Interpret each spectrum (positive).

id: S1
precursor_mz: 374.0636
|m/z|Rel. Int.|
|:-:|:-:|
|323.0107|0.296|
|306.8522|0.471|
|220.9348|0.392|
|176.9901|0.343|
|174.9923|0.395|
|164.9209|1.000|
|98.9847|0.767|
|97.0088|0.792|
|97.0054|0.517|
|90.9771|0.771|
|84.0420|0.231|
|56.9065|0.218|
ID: Reads as inorganic or metal-containing ion. Observed at 34.8 min. Collision energy 27.5.

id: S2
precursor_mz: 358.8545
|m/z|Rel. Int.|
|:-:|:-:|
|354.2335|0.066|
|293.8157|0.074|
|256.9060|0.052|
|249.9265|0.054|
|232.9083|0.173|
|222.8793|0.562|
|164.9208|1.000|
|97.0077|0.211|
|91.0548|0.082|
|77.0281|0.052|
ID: Reads as inorganic or metal-containing ion. The spectrum may be mixed. Observed at 34.8 min. Collision energy 27.5.

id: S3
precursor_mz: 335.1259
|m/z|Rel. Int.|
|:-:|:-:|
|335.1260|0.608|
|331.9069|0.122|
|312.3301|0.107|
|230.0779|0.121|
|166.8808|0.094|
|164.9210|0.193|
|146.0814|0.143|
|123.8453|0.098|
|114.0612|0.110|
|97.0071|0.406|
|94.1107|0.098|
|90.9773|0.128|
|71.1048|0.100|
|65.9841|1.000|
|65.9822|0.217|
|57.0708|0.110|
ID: Ion formula C19H20NaO4+; adduct and structure open. Another ion of the same compound would help confirm this. Much of the strong signal is not assigned to this ion. Observed at 34.8 min. Collision energy 27.5.

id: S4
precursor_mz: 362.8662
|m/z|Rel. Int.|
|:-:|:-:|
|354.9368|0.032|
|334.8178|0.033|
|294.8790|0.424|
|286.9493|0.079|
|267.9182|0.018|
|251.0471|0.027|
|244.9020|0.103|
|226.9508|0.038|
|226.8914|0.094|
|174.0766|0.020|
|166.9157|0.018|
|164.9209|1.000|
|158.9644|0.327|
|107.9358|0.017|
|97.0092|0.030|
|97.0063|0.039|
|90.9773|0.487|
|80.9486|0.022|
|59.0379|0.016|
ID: Reads as inorganic or metal-containing ion. Observed at 34.7 min. Collision energy 27.5.

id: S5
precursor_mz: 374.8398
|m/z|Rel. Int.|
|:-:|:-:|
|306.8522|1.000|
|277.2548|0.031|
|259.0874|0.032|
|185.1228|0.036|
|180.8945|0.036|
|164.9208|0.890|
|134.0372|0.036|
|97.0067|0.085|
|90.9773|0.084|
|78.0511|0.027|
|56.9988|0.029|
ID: Reads as inorganic or metal-containing ion. Observed at 34.6 min. Collision energy 27.5.

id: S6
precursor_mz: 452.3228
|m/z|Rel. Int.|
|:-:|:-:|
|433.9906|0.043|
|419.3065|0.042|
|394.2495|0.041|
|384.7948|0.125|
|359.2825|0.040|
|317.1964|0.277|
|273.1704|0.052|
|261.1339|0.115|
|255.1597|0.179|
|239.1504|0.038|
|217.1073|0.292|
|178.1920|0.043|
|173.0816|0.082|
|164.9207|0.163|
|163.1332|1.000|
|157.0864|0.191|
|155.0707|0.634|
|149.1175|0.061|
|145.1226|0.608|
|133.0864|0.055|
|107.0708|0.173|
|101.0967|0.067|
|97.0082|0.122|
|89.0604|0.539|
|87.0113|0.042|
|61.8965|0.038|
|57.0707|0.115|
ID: [M+NH4]+ of C22H42O8; best candidate, uncertain: Bis[2-(2-butoxyethoxy)ethyl] hexandioate, CCCCOCCOCCOC(=O)CCCCC(=O)OCCOCCOCCCC. Observed at 34.7 min. Collision energy 27.5.
Peak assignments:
- 57.0707 C4H9+
- 89.0604 C4H9O2+
- 101.0967 C6H13O+
- 107.0708 C4H11O3+
- 133.0864 C6H13O3+
- 145.1226 C8H17O2+
- 149.1175 C7H17O3+
- 155.0707 C8H11O3+
- 157.0864 C8H13O3+
- 163.1332 C8H19O3+
- 173.0816 C8H13O4+
- 217.1073 C10H17O5+
Chance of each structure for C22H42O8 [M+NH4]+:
- Bis[2-(2-butoxyethoxy)ethyl] hexandioate, CCCCOCCOCCOC(=O)CCCCC(=O)OCCOCCOCCCC: 0.69
- something else: 0.31

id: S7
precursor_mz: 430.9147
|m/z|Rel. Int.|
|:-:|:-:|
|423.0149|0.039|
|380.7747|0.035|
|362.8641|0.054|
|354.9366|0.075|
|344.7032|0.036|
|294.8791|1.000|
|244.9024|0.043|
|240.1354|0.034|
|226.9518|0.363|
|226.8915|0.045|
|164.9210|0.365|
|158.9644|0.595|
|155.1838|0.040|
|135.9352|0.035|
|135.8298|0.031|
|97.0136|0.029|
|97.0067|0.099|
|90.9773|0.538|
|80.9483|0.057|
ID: Reads as inorganic or metal-containing ion. A better scan would help confirm this. The spectrum may be mixed. Observed at 34.7 min. Collision energy 27.5.

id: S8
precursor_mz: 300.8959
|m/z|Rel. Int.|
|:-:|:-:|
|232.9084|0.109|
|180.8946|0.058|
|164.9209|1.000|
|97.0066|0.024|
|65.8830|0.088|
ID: Reads as inorganic or metal-containing ion. Observed at 34.7 min. Collision energy 27.5.

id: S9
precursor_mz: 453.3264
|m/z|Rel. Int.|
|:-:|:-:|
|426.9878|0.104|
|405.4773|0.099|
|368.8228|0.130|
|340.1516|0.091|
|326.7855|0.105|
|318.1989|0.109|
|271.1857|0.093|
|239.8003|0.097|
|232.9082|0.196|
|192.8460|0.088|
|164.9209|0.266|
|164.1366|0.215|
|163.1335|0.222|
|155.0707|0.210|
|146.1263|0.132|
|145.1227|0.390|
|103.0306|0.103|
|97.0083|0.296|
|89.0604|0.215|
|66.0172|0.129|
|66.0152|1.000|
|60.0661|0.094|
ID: Ion formula C22H46NO8+; adduct and structure open. The selected precursor is its M+1 isotope peak. Observed at 34.7 min. Collision energy 27.5.

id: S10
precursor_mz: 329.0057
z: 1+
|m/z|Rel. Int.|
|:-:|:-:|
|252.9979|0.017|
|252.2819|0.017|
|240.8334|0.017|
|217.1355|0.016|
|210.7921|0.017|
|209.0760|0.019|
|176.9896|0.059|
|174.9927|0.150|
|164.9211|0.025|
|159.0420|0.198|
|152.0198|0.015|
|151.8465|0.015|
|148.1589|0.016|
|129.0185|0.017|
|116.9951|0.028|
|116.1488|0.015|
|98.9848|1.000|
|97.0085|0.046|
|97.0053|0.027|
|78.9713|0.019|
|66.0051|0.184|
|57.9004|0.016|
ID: Ion formula probably C9H19Cl3O4P+. The selected precursor is its M+2 isotope peak. Observed at 34.8 min. Collision energy 27.5.

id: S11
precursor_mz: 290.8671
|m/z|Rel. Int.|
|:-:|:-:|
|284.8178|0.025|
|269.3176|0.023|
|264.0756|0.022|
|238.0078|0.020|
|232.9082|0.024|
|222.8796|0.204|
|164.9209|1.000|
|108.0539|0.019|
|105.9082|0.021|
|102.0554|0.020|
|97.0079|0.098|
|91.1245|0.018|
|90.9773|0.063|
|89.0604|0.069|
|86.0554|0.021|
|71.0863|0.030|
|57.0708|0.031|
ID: Reads as inorganic or metal-containing ion. Observed at 34.7 min. Collision energy 27.5.

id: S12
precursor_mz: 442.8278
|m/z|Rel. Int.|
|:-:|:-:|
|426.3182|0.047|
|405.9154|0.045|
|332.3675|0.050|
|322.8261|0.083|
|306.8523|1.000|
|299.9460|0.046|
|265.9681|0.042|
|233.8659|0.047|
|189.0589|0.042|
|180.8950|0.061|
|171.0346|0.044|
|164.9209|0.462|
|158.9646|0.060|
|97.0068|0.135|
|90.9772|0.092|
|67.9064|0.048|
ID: Reads as inorganic or metal-containing ion. Observed at 34.8 min. Collision energy 27.5.

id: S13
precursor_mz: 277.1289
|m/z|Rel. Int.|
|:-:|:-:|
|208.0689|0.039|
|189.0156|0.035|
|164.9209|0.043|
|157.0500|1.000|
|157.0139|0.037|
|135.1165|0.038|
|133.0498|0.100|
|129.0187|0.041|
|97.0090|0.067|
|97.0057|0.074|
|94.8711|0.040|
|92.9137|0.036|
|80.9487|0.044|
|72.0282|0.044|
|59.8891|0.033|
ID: Likely Triethyl citrate, CCOC(=O)CC(O)(CC(=O)OCC)C(=O)OCC (C12H20O7, [M+H]+). A better scan would help confirm this. Observed at 34.7 min. Collision energy 27.5.
Peak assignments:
- 129.0187 C5H5O4+
- 133.0498 C5H9O4+
- 157.0500 C7H9O4+
Chance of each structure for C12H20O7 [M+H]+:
- Triethyl citrate, CCOC(=O)CC(O)(CC(=O)OCC)C(=O)OCC: 0.88
- something else: 0.12

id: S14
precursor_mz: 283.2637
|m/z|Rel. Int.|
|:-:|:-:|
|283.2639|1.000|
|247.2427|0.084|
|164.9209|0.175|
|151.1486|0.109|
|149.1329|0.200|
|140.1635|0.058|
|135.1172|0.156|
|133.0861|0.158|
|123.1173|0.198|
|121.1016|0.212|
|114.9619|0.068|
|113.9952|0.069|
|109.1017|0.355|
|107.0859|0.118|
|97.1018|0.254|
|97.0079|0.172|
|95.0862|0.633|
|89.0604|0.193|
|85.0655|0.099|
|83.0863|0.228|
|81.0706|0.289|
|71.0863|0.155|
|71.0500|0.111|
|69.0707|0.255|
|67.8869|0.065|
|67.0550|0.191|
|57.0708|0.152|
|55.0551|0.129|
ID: Likely formula C18H34O2 ([M+H]+, ion C18H35O2+). Observed at 34.7 min. Collision energy 27.5.
Peak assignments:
- 55.0551 C4H7+
- 57.0708 C4H9+
- 67.0550 C5H7+
- 69.0707 C5H9+
- 71.0500 C4H7O+
- 71.0863 C5H11+
- 81.0706 C6H9+
- 83.0863 C6H11+
- 85.0655 C5H9O+
- 95.0862 C7H11+
- 97.1018 C7H13+
- 107.0859 C8H11+
- 109.1017 C8H13+
- 121.1016 C9H13+
- 123.1173 C9H15+
- 135.1172 C10H15+
- 149.1329 C11H17+
- 151.1486 C11H19+
- 247.2427 C18H31+
- 283.2639 precursor

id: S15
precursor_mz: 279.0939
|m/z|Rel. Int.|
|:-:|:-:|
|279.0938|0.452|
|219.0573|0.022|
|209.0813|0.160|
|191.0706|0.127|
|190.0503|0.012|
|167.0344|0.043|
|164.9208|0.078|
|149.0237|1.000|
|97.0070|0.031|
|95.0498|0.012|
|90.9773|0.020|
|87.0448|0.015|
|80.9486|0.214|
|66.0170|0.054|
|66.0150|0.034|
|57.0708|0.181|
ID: Ion formula probably C18H16OP+. Much of the strong signal is not assigned to this ion. The spectrum may be mixed. Observed at 34.8 min. Collision energy 27.5.

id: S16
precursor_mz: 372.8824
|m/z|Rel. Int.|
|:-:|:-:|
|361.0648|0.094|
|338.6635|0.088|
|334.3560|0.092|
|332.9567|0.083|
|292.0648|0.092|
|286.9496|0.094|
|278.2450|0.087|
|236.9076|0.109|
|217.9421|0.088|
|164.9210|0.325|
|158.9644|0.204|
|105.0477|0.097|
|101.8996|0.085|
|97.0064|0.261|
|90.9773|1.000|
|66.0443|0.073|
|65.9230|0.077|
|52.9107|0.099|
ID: Reads as inorganic or metal-containing ion. The spectrum may be mixed. Observed at 34.7 min. Collision energy 27.5.

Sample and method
Organism: Homo sapiens
Acquired on: Thermo Q Exactive Orbitrap
Preparation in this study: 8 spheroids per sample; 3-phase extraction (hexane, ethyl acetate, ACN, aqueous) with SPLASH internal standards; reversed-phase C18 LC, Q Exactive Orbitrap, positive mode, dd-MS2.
Sample: treatment: adipogenic differentiation cocktail; time: day 0; method: ACN phase; reversed phase C18; positive mode; extract: ACN phase; material: Adipocyte spheroids; strain: TERT-hWA
Data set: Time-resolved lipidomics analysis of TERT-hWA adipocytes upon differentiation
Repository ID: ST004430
